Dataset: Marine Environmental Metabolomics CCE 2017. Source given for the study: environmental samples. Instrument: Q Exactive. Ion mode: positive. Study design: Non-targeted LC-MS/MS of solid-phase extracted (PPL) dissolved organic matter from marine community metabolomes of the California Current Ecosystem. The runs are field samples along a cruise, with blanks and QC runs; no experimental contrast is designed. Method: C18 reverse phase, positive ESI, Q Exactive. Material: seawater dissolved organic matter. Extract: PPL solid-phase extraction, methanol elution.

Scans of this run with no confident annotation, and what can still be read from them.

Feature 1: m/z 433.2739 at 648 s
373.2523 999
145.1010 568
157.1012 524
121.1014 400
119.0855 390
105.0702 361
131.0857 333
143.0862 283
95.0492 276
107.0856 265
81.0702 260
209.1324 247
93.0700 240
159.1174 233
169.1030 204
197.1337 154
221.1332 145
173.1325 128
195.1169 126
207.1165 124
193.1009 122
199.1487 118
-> Ion formula probably C29H37O3+.
Peak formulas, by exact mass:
  81.0702 C6H9+
  93.0700 C7H9+
  95.0492 C6H7O+
  105.0702 C8H9+
  107.0856 C8H11+
  119.0855 C9H11+
  121.1014 C9H13+
  131.0857 C10H11+
  143.0862 C11H11+
  145.1010 C11H13+
  157.1012 C12H13+
  159.1174 C12H15+
  173.1325 C13H17+
  193.1009 C15H13+
  195.1169 C15H15+
  199.1487 C15H19+
  207.1165 C16H15+
  209.1324 C16H17+
  221.1332 C17H17+
  373.2523 C27H33O+ (C2H4O2 lost)

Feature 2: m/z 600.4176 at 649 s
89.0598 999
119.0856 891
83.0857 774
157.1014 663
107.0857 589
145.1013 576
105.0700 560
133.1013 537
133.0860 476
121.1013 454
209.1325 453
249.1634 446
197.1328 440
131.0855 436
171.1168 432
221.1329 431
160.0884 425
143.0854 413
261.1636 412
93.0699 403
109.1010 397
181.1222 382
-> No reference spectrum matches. Formula: undetermined. Fragments with one fitting formula: 171.1168 C13H15+, 157.1014 C12H13+, 145.1013 C11H13+, 143.0854 C11H11+, 133.1013 C10H13+, 133.0860 C6H13O3+, 131.0855 C10H11+, 121.1013 C9H13+, 119.0856 C9H11+, 109.1010 C8H13+, 107.0857 C8H11+, 105.0700 C8H9+, 93.0699 C7H9+, 89.0598 C4H9O2+, 83.0857 C6H11+.

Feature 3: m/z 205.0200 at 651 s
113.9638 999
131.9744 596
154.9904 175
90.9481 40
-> Likely inorganic or metal-containing ion.

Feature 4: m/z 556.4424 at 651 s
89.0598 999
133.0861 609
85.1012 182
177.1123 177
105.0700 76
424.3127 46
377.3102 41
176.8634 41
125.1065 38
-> [M+NH4]+ of C28H58O9; a weak lead is Octaethylene glycol monododecyl ether, CCCCCCCCCCCCOCCOCCOCCOCCOCCOCCOCCOCCO or something close to it. Class: Organooxygen compounds.
Ranked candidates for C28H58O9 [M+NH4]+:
  Octaethylene glycol monododecyl ether, CCCCCCCCCCCCOCCOCCOCCOCCOCCOCCOCCOCCO (0.55)
  none of these (0.45)
Peak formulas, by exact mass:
  85.1012 C6H13+
  89.0598 C4H9O2+
  105.0700 C8H9+
  133.0861 C6H13O3+
  177.1123 C8H17O4+

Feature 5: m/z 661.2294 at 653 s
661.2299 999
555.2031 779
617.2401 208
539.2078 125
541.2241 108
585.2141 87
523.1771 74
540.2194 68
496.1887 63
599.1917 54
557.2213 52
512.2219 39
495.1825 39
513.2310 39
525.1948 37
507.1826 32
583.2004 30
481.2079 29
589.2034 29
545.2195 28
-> Ion formula probably C37H33N4O8+.
Peak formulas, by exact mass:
  495.1825 C32H23N4O2+ (C5H10O6 lost)
  507.1826 C33H23N4O2+ (C4H10O6 lost)
  512.2219 C35H30NO3+ (C2H3N3O5 lost)
  585.2141 C35H29N4O5+ (C2H4O3 lost)
  599.1917 C35H27N4O6+ (C2H6O2 lost)
  617.2401 C36H33N4O6+ (CO2 lost)
  661.2299 C37H33N4O8+ precursor

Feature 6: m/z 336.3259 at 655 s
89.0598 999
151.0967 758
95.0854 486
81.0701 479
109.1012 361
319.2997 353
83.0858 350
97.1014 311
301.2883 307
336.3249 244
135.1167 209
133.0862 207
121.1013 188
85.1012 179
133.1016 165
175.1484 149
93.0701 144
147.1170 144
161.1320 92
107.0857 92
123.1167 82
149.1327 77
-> Ion formula probably C22H42NO+.
Peak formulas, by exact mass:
  81.0701 C6H9+
  83.0858 C6H11+
  85.1012 C6H13+
  93.0701 C7H9+
  95.0854 C7H11+
  97.1014 C7H13+
  107.0857 C8H11+
  109.1012 C8H13+
  121.1013 C9H13+
  123.1167 C9H15+
  133.1016 C10H13+
  135.1167 C10H15+
  147.1170 C11H15+ (C11H27NO lost)
  149.1327 C11H17+ (C11H25NO lost)
  161.1320 C12H17+ (C10H25NO lost)
  175.1484 C13H19+ (C9H23NO lost)
  301.2883 C22H37+ (H2O + NH3 lost)
  319.2997 C22H39O+ (NH3 lost)
  336.3249 C22H42NO+ precursor

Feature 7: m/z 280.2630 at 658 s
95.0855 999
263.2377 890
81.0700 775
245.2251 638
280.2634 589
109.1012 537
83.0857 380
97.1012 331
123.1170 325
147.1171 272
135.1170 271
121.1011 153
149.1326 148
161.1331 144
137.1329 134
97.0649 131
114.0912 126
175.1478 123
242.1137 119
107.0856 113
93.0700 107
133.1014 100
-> Likely the lipid FA 18:2 amide (C18H33NO, [M+H]+).
Peak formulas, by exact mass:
  81.0700 C6H9+ (C12H25NO lost)
  83.0857 C6H11+ (C12H23NO lost)
  93.0700 C7H9+ (C11H25NO lost)
  95.0855 C7H11+ (C11H23NO lost)
  97.0649 C6H9O+ (C12H25N lost)
  97.1012 C7H13+ (C11H21NO lost)
  107.0856 C8H11+ (C10H23NO lost)
  109.1012 C8H13+ (C10H21NO lost)
  114.0912 C6H12NO+ (C12H22 lost)
  121.1011 C9H13+ (C9H21NO lost)
  123.1170 C9H15+ (C9H19NO lost)
  133.1014 C10H13+ (C8H21NO lost)
  135.1170 C10H15+ (C8H19NO lost)
  137.1329 C10H17+ (C8H17NO lost)
  147.1171 C11H15+ (C7H19NO lost)
  149.1326 C11H17+ (C7H17NO lost)
  263.2377 C18H31O+ (NH3 lost)
  280.2634 C18H34NO+ precursor

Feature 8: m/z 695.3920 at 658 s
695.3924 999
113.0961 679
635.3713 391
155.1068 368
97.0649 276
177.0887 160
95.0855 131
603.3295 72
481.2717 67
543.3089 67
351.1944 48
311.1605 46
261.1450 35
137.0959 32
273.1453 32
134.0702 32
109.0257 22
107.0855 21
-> Likely formula C42H56O7 ([M+Na]+, ion C42H56NaO7+).
Peak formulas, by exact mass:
  95.0855 C7H11+
  97.0649 C6H9O+
  113.0961 C7H13O+
  137.0959 C9H13O+
  155.1068 C9H15O2+
  177.0887 C9H14NaO2+
  351.1944 C21H28NaO3+
  481.2717 C31H38NaO3+
  543.3089 C33H44NaO5+ (C9H12O2 lost)
  603.3295 C35H48NaO7+ (C7H8 lost)
  635.3713 C40H52NaO5+ (C2H4O2 lost)
  695.3924 C42H56NaO7+ precursor

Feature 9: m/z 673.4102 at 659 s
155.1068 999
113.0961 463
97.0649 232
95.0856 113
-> Ion formula probably C42H57O7+. This ion alone may not settle the call.
Peak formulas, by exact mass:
  95.0856 C7H11+
  97.0649 C6H9O+
  113.0961 C7H13O+
  155.1068 C9H15O2+

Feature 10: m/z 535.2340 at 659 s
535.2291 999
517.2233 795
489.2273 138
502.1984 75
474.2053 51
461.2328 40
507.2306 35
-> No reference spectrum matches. Candidate ion formulas, none certain: C31H35O8+, score 0.81; C26H40NaO8S+, score 0.12. Under C31H35O8+: assigned ions: 517.2233 C31H33O7+, 489.2273 C30H33O6+, 461.2328 C29H33O5+. Precursor loses H2O to 517.2233.

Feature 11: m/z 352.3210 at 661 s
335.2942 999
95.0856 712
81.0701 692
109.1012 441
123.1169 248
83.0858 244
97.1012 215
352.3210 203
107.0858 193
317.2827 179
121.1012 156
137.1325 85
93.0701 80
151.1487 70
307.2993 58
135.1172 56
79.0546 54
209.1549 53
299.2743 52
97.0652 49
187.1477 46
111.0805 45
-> Tentatively the lipid FA 22:3 (C22H38O2, [M+NH4]+).
Peak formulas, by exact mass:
  79.0546 C6H7+
  81.0701 C6H9+
  83.0858 C6H11+
  93.0701 C7H9+
  95.0856 C7H11+
  97.0652 C6H9O+
  97.1012 C7H13+
  107.0858 C8H11+
  109.1012 C8H13+
  111.0805 C7H11O+
  121.1012 C9H13+
  123.1169 C9H15+
  135.1172 C10H15+
  137.1325 C10H17+
  151.1487 C11H19+
  187.1477 C14H19+ (C8H23NO2 lost)
  299.2743 C22H35+ (2 H2O + NH3 lost)
  307.2993 C21H39O+ (CH3NO lost)
  335.2942 C22H39O2+ (NH3 lost)
  352.3210 C22H42NO2+ precursor

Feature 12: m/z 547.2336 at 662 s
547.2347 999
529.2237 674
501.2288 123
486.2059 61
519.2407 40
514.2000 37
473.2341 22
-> Likely formula C33H30N4O4 ([M+H]+, ion C33H31N4O4+).
Ranked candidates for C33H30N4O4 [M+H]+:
  C=CC1=C(C)c2cc3[nH]c(cc4nc5c6c7[nH]c(cc1n2)c(C)c7C(=O)OC6(O)C(=O)CCC5C4C)c(C)c3C=C (in silico) (0.11)
  none of these (0.89)
Peak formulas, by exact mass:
  501.2288 C32H29N4O2+ (CH2O2 lost)
  519.2407 C32H31N4O3+ (CO lost)
  529.2237 C33H29N4O3+ (H2O lost)
  547.2347 C33H31N4O4+ precursor

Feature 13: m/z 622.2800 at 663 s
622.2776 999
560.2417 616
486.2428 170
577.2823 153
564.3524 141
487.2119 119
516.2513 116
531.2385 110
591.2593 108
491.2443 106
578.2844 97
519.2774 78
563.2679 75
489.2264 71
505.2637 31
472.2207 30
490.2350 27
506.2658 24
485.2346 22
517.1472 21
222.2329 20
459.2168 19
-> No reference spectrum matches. Candidate ion formulas, none certain: C38H40NO7+, score 0.61. Top candidate: [M+H]+ of C38H39NO7. Under C38H40NO7+: main product ions: 560.2417 C36H34NO5+, 531.2385 C32H35O7+, 491.2443 C30H35O6+, 489.2264 C30H33O6+, 487.2119 C30H31O6+, 486.2428 C34H32NO2+.

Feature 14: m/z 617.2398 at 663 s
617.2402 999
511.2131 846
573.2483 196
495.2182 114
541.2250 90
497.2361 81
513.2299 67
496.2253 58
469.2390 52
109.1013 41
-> Ion formula probably C36H33N4O6+.
Peak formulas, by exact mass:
  109.1013 C8H13+
  513.2299 C33H29N4O2+ (C3H4O4 lost)
  573.2483 C35H33N4O4+ (CO2 lost)
  617.2402 C36H33N4O6+ precursor

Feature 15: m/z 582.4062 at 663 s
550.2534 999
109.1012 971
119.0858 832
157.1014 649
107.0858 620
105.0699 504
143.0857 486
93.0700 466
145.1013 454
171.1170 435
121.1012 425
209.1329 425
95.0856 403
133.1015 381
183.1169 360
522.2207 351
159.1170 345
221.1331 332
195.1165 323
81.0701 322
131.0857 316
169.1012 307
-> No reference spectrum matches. Formula: undetermined. Fragments with one fitting formula: 171.1170 C13H15+, 169.1012 C13H13+, 159.1170 C12H15+, 157.1014 C12H13+, 145.1013 C11H13+, 143.0857 C11H11+, 133.1015 C10H13+, 131.0857 C10H11+, 121.1012 C9H13+, 119.0858 C9H11+, 109.1012 C8H13+, 107.0858 C8H11+, 105.0699 C8H9+, 95.0856 C7H11+, 93.0700 C7H9+, 81.0701 C6H9+.

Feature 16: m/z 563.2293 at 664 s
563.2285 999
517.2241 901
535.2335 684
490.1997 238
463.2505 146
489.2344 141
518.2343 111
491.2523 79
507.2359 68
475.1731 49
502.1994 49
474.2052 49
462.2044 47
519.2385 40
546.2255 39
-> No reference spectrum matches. Formula: undetermined. Precursor loses CO to 535.2335, CH2O2 to 517.2241.

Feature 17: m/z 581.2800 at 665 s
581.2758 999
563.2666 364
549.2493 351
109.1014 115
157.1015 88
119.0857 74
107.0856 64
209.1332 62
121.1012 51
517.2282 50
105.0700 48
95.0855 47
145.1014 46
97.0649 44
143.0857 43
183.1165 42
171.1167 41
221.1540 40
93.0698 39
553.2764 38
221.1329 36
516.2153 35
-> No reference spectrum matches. Formula: undetermined. Fragments with one fitting formula: 171.1167 C13H15+, 157.1015 C12H13+, 145.1014 C11H13+, 143.0857 C11H11+, 121.1012 C9H13+, 119.0857 C9H11+, 109.1014 C8H13+, 107.0856 C8H11+, 105.0700 C8H9+, 97.0649 C6H9O+, 95.0855 C7H11+, 93.0698 C7H9+.

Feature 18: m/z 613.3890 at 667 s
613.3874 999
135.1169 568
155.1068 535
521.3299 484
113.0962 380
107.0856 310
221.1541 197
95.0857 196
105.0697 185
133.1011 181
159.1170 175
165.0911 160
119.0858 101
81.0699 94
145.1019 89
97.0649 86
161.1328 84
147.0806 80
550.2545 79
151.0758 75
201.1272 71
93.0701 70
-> Likely formula C40H52O5 ([M+H]+, ion C40H53O5+). This scan alone may not settle the call.
Ranked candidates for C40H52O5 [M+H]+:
  CC(=O)CC1CC(C)C(C)(CC(=O)C(C)=CC=CC(C)=CC=CC=C(C)C=CC=C(C)C#CC2=C(C)C(=O)C(O)CC2(C)C)O1 (in silico) (0.14)
  none of these (0.86)
Peak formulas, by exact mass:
  81.0699 C6H9+
  93.0701 C7H9+
  95.0857 C7H11+
  97.0649 C6H9O+
  105.0697 C8H9+
  107.0856 C8H11+
  113.0962 C7H13O+
  119.0858 C9H11+
  133.1011 C10H13+
  135.1169 C10H15+
  145.1019 C11H13+
  147.0806 C10H11O+
  151.0758 C9H11O2+
  155.1068 C9H15O2+
  159.1170 C12H15+
  161.1328 C12H17+
  165.0911 C10H13O2+
  201.1272 C14H17O+
  221.1541 C14H21O2+
  613.3874 C40H53O5+ precursor

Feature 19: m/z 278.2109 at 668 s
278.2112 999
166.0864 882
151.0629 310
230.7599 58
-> [M+H]+ of C17H27NO2; a weak lead is 2-Ethylhexyl 4-(dimethylamino)benzoate, CCCCC(CC)COC(=O)c1ccc(N(C)C)cc1 or something close to it.
Ranked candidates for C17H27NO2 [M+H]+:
  2-Ethylhexyl 4-(dimethylamino)benzoate, CCCCC(CC)COC(=O)c1ccc(N(C)C)cc1 (0.44)
  none of these (0.56)
Peak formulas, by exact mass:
  151.0629 C8H9NO2+•
  166.0864 C9H12NO2+ (C8H16 lost)
  278.2112 C17H28NO2+ precursor

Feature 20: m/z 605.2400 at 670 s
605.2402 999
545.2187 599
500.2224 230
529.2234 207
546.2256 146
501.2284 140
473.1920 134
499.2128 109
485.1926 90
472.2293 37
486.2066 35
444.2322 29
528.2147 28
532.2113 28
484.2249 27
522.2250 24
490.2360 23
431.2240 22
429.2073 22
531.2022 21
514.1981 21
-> [M+H]+ of C35H32N4O6; best candidate, uncertain: C=Cc1c(C)c2cc3nc(c4c5[nH]c(cc6nc(cc1[nH]2)C(C)=C6CC)c(C)c5C(=O)C4(O)C(=O)OC)C(C=CC(=O)O)=C3C. Class: Tetrapyrroles and derivatives. This scan alone may not settle the call.
Ranked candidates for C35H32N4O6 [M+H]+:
  C=Cc1c(C)c2cc3nc(c4c5[nH]c(cc6nc(cc1[nH]2)C(C)=C6CC)c(C)c5C(=O)C4(O)C(=O)OC)C(C=CC(=O)O)=C3C (0.50)
  none of these (0.50)
Peak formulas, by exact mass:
  444.2322 C32H30NO+ (C3H3N3O5 lost)
  486.2066 C33H28NO3+ (C2H5N3O3 lost)
  500.2224 C34H30NO3+ (CH3N3O3 lost)
  528.2147 C30H30N3O6+ (C5H3N lost)
  529.2234 C33H29N4O3+ (C2H4O3 lost)
  532.2113 C34H30NO5+ (CH3N3O lost)
  545.2187 C33H29N4O4+ (C2H4O2 lost)
  546.2256 C33H30N4O4+•
  605.2402 C35H33N4O6+ precursor

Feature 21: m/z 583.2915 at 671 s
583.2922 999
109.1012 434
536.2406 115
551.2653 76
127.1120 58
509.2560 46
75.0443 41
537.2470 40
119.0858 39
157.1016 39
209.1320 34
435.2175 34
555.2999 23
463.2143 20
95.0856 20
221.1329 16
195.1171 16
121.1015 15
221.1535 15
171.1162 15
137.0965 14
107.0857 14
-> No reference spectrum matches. Candidate ion formulas, none certain: C33H43O9+, score 0.36; C28H48NaO9S+, score 0.20; C34H39N4O5+, score 0.12. Precursor loses CH4O to 551.2653. Fragments with one fitting formula: 157.1016 C12H13+, 127.1120 C8H15O+, 119.0858 C9H11+, 109.1012 C8H13+, 75.0443 C3H7O2+.

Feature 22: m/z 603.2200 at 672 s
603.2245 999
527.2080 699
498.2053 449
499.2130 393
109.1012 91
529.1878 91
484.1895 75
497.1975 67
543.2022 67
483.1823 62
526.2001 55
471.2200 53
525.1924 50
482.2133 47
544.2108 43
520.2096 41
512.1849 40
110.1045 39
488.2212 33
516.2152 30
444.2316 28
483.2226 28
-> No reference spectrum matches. Candidate ion formulas, none certain: C33H30F3N4O4+, score 0.08. Fragments with one fitting formula: 109.1012 C8H13+.
